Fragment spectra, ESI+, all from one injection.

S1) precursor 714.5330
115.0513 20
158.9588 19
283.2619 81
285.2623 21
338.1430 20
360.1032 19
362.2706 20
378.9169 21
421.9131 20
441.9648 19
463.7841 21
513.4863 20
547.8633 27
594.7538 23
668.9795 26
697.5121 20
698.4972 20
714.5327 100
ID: Best ion formula, uncertain: C36H76NO12+. A better scan would help confirm this. Much of the strong signal is not assigned to this ion. Retention time: 502 s.

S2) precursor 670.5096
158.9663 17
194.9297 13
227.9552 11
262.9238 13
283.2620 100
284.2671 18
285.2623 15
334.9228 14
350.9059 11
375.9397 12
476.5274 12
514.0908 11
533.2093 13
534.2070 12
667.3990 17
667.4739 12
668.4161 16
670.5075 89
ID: Best ion formula, uncertain: C34H72NO11+. A better scan would help confirm this. Much of the strong signal is not assigned to this ion. Retention time: 503 s.

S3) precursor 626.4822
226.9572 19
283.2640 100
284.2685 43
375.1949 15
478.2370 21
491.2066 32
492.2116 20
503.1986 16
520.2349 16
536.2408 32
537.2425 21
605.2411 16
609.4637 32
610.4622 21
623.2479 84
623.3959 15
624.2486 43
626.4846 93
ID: Best ion formula, uncertain: C32H68NO10+. A better scan would help confirm this. Much of the strong signal is not assigned to this ion. Retention time: 508 s.

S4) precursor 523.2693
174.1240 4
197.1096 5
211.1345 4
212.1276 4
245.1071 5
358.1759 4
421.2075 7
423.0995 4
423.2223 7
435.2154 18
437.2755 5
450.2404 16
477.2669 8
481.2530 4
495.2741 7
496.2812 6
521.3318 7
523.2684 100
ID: Ion C32H35N4O3+, likely [M+H]+ of C32H34N4O3; structure open. Likely class: Tetrapyrroles and derivatives. A better scan would help confirm this. Confidence 0.77. Retention time: 521 s.
Fragment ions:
174.1240: C7H16N3O2+
211.1345: C12H19O3+
212.1276: C11H18NO3+
245.1071: C17H13N2+
358.1759: C24H24NO2+
423.2223: C27H27N4O+
435.2154: C28H27N4O+
450.2404: C31H32NO2+
477.2669: C31H33N4O+
481.2530: C31H33N2O3+
495.2741: C31H35N4O2+
523.2684: C32H35N4O3+ precursor

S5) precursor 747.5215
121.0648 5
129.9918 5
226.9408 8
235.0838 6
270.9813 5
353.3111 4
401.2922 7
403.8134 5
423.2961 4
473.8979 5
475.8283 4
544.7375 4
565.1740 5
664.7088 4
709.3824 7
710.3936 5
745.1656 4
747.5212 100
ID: Best ion formula, uncertain: C38H76NaO12+. This ion alone may not settle the call. Retention time: 564 s.

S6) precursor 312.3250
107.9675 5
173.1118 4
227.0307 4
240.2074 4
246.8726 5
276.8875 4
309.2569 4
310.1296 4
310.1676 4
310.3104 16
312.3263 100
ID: Best ion formula, uncertain: C20H42NO+. A better scan would help confirm this. Retention time: 565 s.

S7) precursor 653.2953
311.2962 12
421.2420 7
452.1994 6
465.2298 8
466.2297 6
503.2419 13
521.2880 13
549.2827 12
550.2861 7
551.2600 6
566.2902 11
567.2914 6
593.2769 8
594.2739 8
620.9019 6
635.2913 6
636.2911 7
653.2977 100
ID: Best ion formula, uncertain: C37H41N4O7+. A better scan would help confirm this. Confidence 0.70. Retention time: 570 s.
Fragment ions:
452.1994: C28H26N3O3+
567.2914: C34H39N4O4+
593.2769: C35H37N4O5+
635.2913: C37H39N4O6+
653.2977: C37H41N4O7+ precursor

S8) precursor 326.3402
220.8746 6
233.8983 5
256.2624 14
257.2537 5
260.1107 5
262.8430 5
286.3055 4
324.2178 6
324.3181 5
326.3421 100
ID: The ion is C21H44NO+. A better scan would help confirm this. Retention time: 577 s.

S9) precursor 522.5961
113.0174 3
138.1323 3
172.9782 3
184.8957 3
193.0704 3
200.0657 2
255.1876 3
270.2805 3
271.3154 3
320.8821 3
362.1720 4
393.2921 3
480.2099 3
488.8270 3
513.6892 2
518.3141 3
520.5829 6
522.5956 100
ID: Best ion formula, uncertain: C36H76N+. Retention time: 589 s.

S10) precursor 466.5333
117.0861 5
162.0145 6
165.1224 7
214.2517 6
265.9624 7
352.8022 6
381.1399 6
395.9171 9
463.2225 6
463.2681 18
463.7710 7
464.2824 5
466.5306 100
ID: Best ion formula, uncertain: C32H68N+. A better scan would help confirm this. Retention time: 596 s.

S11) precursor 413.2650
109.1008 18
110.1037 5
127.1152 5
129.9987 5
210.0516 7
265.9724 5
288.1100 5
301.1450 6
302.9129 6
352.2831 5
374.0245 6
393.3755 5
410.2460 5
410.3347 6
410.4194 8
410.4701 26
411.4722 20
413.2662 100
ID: Best ion formula, uncertain: C24H38NaO4+. A better scan would help confirm this. Retention time: 601 s.

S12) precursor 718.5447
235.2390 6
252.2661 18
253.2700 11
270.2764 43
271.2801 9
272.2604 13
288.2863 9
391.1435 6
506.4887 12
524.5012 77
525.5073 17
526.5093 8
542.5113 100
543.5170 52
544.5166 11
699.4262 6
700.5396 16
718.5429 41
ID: Ion C39H76NO10+, likely [M+H]+ of C39H75NO10; structure open. A better scan would help confirm this. Confidence 0.72. Retention time: 606 s.
Fragment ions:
252.2661: C17H34N+
270.2764: C17H36NO+
272.2604: C16H34NO2+
288.2863: C17H38NO2+
506.4887: C33H64NO2+
524.5012: C33H66NO3+
542.5113: C33H68NO4+
543.5170: C37H67O2+
700.5396: C39H74NO9+
718.5429: C39H76NO10+ precursor
Candidates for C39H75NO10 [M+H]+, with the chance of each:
CCCCCCCCCCCCCCCC(O)C(COC1OC(C(=O)O)C(O)C(O)C1O)NC(=O)C(O)CCCCCCCCCCCCC (26%)
CCCCCCCCCCCCCCCC(O)C(=O)NC(COC1OC(C(=O)O)C(O)C(O)C1O)C(O)CCCCCCCCCCCCC (in silico) (4%)
other (70%)

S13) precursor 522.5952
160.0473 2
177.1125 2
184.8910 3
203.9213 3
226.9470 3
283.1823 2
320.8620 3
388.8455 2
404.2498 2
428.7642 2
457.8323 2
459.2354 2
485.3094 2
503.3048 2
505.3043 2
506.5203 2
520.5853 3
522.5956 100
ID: Best ion formula, uncertain: C36H76N+. A better scan would help confirm this. Retention time: 619 s.

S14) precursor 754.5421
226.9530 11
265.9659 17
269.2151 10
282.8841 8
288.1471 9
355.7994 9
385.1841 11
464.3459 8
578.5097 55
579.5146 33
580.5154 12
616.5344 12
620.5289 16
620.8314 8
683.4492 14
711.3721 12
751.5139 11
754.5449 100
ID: Best ion formula, uncertain: C40H78NNaO8P+. This ion alone may not settle the call. Retention time: 621 s.

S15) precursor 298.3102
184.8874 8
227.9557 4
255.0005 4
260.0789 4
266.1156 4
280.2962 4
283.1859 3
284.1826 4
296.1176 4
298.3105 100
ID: Best ion formula, uncertain: C19H40NO+. A better scan would help confirm this. Retention time: 622 s.

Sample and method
Sample origin: Cyanobacteria
MS platform: maXis
Preparation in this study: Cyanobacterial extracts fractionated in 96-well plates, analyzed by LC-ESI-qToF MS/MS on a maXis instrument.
Sample metadata: method: LC-ESI-qToF MS/MS, maXis
Project: Cyanobacteria
